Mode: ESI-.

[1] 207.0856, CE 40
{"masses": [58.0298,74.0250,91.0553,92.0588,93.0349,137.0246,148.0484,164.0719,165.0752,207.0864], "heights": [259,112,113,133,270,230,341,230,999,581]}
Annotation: The ion is C11H12NO3-. The selected precursor is its M+1 isotope peak. It comes off at 112 s.

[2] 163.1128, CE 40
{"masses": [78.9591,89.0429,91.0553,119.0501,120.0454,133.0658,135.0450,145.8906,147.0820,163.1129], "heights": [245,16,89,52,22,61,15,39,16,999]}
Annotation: Ion C11H15O-, likely [M-H]- of C11H16O; structure open. The spectrum may be mixed. It comes off at 112 s.

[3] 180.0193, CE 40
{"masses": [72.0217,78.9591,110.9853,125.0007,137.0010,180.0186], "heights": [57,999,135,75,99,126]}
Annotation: Reads as inorganic or metal-containing ion. Confidence 0.80. It comes off at 113 s.

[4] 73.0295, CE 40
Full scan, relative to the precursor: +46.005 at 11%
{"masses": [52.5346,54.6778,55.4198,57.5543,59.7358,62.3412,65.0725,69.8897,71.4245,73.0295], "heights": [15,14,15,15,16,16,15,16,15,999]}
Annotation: Ion formula probably C3H5O2-. May be an in-source fragment. It comes off at 113 s.

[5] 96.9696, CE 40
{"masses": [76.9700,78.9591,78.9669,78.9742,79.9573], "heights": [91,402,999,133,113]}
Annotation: Reads as inorganic or metal-containing ion. Confidence 0.80. It comes off at 113 s.

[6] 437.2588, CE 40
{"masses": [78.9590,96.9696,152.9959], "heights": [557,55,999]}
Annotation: Tentatively the lipid LPA 18:1 (C21H41O7P, [M-H]-). The selected precursor is its M+2 isotope peak. Confidence 0.61. The spectrum may be mixed. It comes off at 114 s.

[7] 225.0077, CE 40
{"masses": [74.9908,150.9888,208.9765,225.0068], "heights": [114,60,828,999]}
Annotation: Candidate ion formulas, none certain: C6H9O7S- (75% of fragment height). Top candidate: [M-H]- of C6H10O7S. Under C6H9O7S-: fragments: 208.9765 C5H5O7S-, 150.9888 C3H3O7-, 74.9908 C2H3OS-. It comes off at 114 s.

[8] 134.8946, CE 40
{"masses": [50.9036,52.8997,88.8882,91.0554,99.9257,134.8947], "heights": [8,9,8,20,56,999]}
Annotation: Losses from the precursor: CH2O2 to 88.8882. It comes off at 114 s.

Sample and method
MS platform: Thermo Q Exactive HF-X Orbitrap
Study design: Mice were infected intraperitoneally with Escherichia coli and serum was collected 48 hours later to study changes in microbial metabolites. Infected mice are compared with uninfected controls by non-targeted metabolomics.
Preparation in this study: Serum extracted with 10 volumes ice-cold 80% methanol with 13C6-hippuric acid internal standard; HILIC (SeQuant ZIC-pHILIC) LC-MS on Q Exactive HF-X, full MS with polarity switching; pooled QC with data-dependent MS/MS.
Run type: pooled QC
Method: negative ion data-dependent MS/MS
Sample: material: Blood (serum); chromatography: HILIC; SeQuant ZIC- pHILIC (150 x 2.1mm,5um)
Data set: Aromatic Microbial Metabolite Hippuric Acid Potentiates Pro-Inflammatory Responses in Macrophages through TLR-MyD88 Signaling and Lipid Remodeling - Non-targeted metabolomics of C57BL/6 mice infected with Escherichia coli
